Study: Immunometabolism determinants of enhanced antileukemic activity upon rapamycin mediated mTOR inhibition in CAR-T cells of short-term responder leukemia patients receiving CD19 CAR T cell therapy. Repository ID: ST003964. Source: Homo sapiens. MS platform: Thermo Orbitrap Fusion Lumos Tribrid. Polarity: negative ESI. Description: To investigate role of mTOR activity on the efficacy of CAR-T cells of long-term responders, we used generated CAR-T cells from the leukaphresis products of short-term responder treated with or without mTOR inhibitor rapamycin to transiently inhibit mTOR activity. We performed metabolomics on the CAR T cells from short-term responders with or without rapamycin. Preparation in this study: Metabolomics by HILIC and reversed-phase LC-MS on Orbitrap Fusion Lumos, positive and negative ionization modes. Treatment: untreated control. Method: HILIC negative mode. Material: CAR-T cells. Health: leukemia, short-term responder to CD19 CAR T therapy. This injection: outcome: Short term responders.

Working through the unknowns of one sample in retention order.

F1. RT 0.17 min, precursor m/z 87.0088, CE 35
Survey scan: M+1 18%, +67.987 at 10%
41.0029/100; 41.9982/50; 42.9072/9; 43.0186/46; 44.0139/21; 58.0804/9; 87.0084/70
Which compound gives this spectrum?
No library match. Formula: undetermined. Precursor loses CO2 to 43.0186, CH2O2 to 41.0029. Small ions: 43.0186 C2H3O-, 41.0029 C2HO-.

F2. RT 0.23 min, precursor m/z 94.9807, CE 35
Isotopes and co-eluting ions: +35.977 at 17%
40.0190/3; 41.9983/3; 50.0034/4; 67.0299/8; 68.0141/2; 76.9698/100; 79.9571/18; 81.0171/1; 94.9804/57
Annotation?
Likely inorganic or metal-containing ion. Estimated probability 0.80.

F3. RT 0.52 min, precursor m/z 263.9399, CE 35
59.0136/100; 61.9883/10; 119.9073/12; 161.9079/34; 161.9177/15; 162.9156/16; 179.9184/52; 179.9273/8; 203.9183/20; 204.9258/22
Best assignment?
Likely inorganic or metal-containing ion. Estimated probability 0.80.

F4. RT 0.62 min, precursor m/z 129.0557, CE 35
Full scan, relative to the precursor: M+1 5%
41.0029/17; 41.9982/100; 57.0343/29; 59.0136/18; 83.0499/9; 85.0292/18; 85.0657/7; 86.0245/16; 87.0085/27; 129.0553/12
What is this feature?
Composition C6H9O3-; not identified further.

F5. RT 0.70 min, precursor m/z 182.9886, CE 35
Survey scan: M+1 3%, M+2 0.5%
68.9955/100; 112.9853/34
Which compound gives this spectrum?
Composition C3HF6O2-; not identified further. This scan alone may not settle the call. Estimated probability 0.96.
Annotated peaks: 112.9853 C2F3O2- (CHF3 lost); 68.9955 CF3- (C2HF3O2 lost)

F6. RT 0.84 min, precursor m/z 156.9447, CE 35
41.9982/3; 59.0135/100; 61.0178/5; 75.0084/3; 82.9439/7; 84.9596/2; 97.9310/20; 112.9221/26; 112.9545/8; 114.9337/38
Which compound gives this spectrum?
Reads as nickel adduct ion (NiC5H2NNa-). Estimated probability 0.86. The spectrum may be mixed.

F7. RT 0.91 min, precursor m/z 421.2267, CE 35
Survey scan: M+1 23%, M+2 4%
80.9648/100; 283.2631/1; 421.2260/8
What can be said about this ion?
C20H37O7S-; most likely C20H38O7S as [M-H]-. No structure assigned. Estimated probability 0.89.
Annotated peaks: 421.2260 C20H37O7S- (precursor); 80.9648 HO3S-
Ranked candidates for C20H38O7S [M-H]-: Docusate, CCCCC(CC)COC(=O)CC(C(=O)OCC(CC)CCCC)S(=O)(=O)O (21%); 1,4-dioctoxy-1,4-dioxobutane-2-sulfonic acid, CCCCCCCCOC(=O)CC(C(=O)OCCCCCCCC)S(=O)(=O)O (6%); not listed (73%)

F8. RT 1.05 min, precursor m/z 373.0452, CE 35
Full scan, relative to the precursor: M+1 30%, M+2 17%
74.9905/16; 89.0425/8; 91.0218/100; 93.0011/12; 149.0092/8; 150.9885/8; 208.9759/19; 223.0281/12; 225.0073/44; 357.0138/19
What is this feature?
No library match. Formula candidates: C15H18ClN2O3S2- 0.36.

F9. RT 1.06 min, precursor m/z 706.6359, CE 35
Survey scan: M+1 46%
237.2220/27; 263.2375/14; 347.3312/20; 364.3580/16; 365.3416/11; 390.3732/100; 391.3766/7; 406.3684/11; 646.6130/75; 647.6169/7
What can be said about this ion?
A weak lead: Cer 42:2;O2, C42H81NO3, [M+CH3COO]-. Estimated probability 0.58.
Annotated peaks: 646.6130 C42H80NO3- (C2H4O2 lost); 406.3684 C26H48NO2-; 390.3732 C26H48NO-; 365.3416 C24H45O2-; 364.3580 C24H46NO-; 347.3312 C24H43O-; 263.2375 C18H31O-; 237.2220 C16H29O-

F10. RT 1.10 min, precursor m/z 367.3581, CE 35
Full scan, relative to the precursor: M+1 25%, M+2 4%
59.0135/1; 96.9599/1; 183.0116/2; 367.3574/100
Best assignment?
Tentative composition C24H47O2-.

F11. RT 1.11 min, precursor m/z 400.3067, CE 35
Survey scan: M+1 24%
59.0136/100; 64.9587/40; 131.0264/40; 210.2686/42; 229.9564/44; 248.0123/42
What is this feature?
Tentative composition C22H42NO5-. Some main peaks are unassigned, so the spectrum may be mixed.

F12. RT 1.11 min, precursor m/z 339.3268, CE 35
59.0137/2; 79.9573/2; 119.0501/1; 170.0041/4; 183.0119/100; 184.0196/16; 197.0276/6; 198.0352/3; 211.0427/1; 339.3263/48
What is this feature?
Tentative composition C22H43O2-. The spectrum may be mixed.

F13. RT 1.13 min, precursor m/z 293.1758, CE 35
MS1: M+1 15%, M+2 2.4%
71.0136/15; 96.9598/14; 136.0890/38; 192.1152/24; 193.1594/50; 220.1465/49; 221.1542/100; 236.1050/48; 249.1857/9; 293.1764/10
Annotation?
[M-H]- of C17H26O4; probably CC(C)(C)C1=CC(O)(CCC(=O)O)C=C(C(C)(C)C)C1=O or a near isomer. Estimated probability 0.83.
Annotated peaks: 293.1764 C17H25O4- (precursor); 249.1857 C16H25O2- (CO2 lost); 236.1050 C13H16O4-•; 221.1542 C14H21O2- (C3H4O2 lost); 220.1465 C14H20O2-•; 193.1594 C13H21O- (C4H4O3 lost); 192.1152 C12H16O2-•; 136.0890 C9H12O-•; 71.0136 C3H3O2-
Ranked candidates for C17H26O4 [M-H]-: CC(C)(C)C1=CC(O)(CCC(=O)O)C=C(C(C)(C)C)C1=O (45%); not listed (55%)

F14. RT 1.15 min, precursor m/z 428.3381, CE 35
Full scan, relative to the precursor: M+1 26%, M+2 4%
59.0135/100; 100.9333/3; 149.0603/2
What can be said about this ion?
Tentative composition C24H46NO5-. Estimated probability 0.83.
Annotated peaks: 59.0135 C2H3O2-

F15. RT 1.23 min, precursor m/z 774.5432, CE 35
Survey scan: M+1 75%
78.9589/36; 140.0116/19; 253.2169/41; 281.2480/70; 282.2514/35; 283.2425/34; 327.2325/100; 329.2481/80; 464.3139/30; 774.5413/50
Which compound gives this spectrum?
C45H77NO7P-; most likely C45H78NO7P as [M-H]-. No structure assigned. Class: Glycerophospholipids. Estimated probability 0.89.
Annotated peaks: 774.5413 C45H77NO7P- (precursor); 464.3139 C23H47NO6P-; 329.2481 C22H33O2-; 327.2325 C22H31O2-; 283.2425 C21H31-; 281.2480 C18H33O2-; 253.2169 C16H29O2-; 140.0116 C2H7NO4P-; 78.9589 O3P-

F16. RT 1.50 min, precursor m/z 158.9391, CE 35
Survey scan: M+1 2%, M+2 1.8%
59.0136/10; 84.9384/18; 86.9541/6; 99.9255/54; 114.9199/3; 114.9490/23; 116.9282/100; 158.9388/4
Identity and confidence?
Likely inorganic or metal-containing ion. Estimated probability 0.80.

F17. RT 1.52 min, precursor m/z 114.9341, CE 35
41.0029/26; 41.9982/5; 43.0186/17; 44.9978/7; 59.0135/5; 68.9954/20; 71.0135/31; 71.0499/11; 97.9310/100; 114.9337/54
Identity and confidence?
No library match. Formula: undetermined. The spectrum may be mixed.

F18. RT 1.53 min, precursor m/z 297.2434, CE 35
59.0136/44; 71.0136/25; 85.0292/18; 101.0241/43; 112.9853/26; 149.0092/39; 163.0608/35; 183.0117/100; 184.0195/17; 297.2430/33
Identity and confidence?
C18H33O3-; most likely C18H34O3 as [M-H]-. No structure assigned. The spectrum may be mixed.

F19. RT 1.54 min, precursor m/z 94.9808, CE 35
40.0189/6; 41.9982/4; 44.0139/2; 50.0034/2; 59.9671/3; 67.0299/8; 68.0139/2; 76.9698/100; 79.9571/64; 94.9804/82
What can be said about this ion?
Likely inorganic or metal-containing ion. Estimated probability 0.80.

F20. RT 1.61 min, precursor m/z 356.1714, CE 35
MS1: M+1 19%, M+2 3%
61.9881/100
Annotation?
Composition C17H26NO7-; not identified further. This scan alone may not settle the call. Estimated probability 0.97.

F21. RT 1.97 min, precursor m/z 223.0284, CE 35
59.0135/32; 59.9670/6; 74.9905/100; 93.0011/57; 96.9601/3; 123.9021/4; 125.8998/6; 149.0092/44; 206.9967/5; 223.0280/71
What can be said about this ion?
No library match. Formula candidates: C7H11O6S- 0.89. Top candidate: [M-H]- of C7H12O6S. If C7H11O6S-: peaks explained: 206.9967 C6H7O6S-, 149.0092 C4H5O6-, 93.0011 C2H5O2S-, 74.9905 C2H3OS-, 59.0135 C2H3O2-.

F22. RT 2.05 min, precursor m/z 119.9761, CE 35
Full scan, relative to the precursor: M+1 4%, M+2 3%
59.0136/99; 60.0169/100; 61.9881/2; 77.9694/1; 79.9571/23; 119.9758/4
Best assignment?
Tentative composition C2H2NO3S-. Some main peaks are unassigned, so the spectrum may be mixed.

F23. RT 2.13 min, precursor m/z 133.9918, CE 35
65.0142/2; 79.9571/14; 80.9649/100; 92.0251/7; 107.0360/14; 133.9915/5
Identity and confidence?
[M-H]- of C3H5NO3S, probably 2-cyanoethanesulfonic acid, N#CCCS(=O)(=O)O. Class: Organic sulfonic acids and derivatives. Estimated probability 0.78. The spectrum may be mixed.
Annotated peaks: 133.9915 C3H4NO3S- (precursor); 80.9649 HO3S- (C3H3N lost)
Ranked candidates for C3H5NO3S [M-H]-: 2-cyanoethanesulfonic acid, N#CCCS(=O)(=O)O (78%); not listed (22%)

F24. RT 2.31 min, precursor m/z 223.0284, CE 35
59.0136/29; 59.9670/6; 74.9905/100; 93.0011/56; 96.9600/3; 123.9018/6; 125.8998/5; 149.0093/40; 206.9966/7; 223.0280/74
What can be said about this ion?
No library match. Formula candidates: C7H11O6S- 0.90. Top candidate: [M-H]- of C7H12O6S. If C7H11O6S-: main product ions: 206.9966 C6H7O6S-, 149.0093 C4H5O6-, 93.0011 C2H5O2S-, 74.9905 C2H3OS-, 59.0136 C2H3O2-.

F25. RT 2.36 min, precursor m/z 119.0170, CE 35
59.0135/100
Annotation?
Tentative composition C4H7O2S-. Another ion of the same compound would help confirm this. Estimated probability 0.71. The spectrum may be mixed.
Annotated peaks: 59.0135 C2H3O2- (C2H4S lost)

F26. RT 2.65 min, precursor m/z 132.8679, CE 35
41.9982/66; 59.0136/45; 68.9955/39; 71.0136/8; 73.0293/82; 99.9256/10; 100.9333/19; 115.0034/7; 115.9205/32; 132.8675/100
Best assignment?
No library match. Formula: undetermined.

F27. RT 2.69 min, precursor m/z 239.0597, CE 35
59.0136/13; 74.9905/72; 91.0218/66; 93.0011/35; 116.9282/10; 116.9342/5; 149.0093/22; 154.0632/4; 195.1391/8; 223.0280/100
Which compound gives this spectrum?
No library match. Formula candidates: C8H15O6S- 0.84. Top candidate: [M-H]- of C8H16O6S. If C8H15O6S-: main product ions: 223.0280 C7H11O6S-, 149.0093 C4H5O6-, 93.0011 C2H5O2S-, 91.0218 C3H7OS-, 74.9905 C2H3OS-, 59.0136 C2H3O2-. Precursor loses C6H10O4 to 93.0011.

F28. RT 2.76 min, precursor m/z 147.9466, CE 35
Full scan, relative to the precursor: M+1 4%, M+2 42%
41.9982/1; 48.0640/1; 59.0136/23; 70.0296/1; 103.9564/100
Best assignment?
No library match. Formula: undetermined. Precursor loses CO2 to 103.9564.

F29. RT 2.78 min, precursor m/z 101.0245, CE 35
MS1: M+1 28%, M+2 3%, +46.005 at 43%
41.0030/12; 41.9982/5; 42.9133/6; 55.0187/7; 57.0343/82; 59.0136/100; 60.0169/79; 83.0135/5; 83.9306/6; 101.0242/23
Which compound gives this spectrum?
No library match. Formula: undetermined. Precursor loses C2H2O to 59.0136, CO2 to 57.0343, C2H4O2 to 41.0030. Small ions: 59.0136 C2H3O2-, 57.0343 C3H5O-, 55.0187 C3H3O-, 41.0030 C2HO-.

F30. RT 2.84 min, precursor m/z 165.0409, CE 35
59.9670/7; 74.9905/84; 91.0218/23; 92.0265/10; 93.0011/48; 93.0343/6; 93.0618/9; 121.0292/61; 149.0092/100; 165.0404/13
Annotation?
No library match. Formula: undetermined. Small ions: 93.0343 C6H5O-. The spectrum may be mixed.

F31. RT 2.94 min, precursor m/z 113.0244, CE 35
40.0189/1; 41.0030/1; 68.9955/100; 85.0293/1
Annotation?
C5H5O3-; most likely C5H6O3 as [M-H]-. No structure assigned. Some main peaks are unassigned, so the spectrum may be mixed. The spectrum may be mixed.

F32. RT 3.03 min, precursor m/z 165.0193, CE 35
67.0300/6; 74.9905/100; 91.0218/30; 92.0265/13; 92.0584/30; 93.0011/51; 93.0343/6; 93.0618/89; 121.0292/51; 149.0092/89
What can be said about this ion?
C8H5O4-; most likely C8H6O4 as [M-H]-. No structure assigned. Some main peaks are unassigned, so the spectrum may be mixed. The spectrum may be mixed.

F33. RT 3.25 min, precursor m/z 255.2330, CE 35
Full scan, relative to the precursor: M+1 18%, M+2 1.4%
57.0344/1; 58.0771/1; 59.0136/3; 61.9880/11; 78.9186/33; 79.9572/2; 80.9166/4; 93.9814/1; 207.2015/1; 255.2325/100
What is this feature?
Tentative composition C16H31O2-.

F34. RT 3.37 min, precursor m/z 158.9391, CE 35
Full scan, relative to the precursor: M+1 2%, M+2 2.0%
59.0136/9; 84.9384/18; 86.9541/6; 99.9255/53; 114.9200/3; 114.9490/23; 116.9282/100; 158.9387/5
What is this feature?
Likely inorganic or metal-containing ion. Estimated probability 0.80.
